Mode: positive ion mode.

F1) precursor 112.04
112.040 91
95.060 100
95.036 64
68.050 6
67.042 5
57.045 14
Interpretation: Low-mass fragments fit 68.050 C4H6N+. No confident formula. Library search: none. RT 9.7 min.

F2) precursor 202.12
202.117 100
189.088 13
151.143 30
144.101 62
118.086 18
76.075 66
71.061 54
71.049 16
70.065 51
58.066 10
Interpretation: Low-mass fragments fit 118.086 C5H12NO2+, 76.075 C3H10NO+, 71.061 C3H7N2+, 71.049 C4H7O+, 70.065 C4H8N+, 58.066 C3H8N+. Often a marker: 70.065 (proline immonium); isomers are possible. No confident formula. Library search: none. RT 9.8 min.

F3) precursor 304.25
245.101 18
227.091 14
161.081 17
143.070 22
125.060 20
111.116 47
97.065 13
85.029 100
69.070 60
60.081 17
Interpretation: Low-mass fragments fit 161.081 C7H13O4+, 111.116 C8H15+, 97.065 C6H9O+, 85.029 C4H5O2+, 69.070 C5H9+, 60.081 C3H10N+. Often a marker: 85.029 (the acylcarnitine marker); isomers are possible. No confident formula. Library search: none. RT 9.8 min.

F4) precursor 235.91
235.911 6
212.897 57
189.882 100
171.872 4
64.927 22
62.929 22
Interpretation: Likely inorganic or metal-containing ion. Estimated probability 0.80. RT 9.8 min.

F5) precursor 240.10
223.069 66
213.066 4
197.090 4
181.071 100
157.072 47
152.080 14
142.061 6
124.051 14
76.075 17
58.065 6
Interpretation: Low-mass fragments fit 76.075 C3H10NO+, 58.065 C3H8N+. No confident formula. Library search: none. RT 9.8 min.

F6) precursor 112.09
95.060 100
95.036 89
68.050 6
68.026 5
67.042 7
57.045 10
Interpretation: No confident formula. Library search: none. RT 9.8 min.

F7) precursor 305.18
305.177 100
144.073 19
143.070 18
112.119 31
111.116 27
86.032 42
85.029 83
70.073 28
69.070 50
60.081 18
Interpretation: Low-mass fragments fit 85.029 C4H5O2+, 69.070 C5H9+, 60.081 C3H10N+. Often a marker: 85.029 (the acylcarnitine marker); isomers are possible. No confident formula. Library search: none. RT 9.8 min.

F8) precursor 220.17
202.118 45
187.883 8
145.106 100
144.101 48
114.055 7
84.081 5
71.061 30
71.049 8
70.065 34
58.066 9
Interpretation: Low-mass fragments fit 84.081 C5H10N+, 71.049 C4H7O+, 70.065 C4H8N+. Often a marker: 70.065 (proline immonium); isomers are possible. No confident formula. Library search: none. RT 9.8 min.

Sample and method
Organism or sample type: Homo sapiens
Acquired on: Q Exactive
Study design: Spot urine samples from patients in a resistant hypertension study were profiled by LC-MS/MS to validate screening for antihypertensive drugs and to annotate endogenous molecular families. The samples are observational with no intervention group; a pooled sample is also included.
This injection: clinical group: resistant hypertension patients; extract: chloroform/methanol/water (1:3:1); smoking: NonSmoker; method: pHILIC, Q Exactive, positive mode MS/MS; material: urine
Study: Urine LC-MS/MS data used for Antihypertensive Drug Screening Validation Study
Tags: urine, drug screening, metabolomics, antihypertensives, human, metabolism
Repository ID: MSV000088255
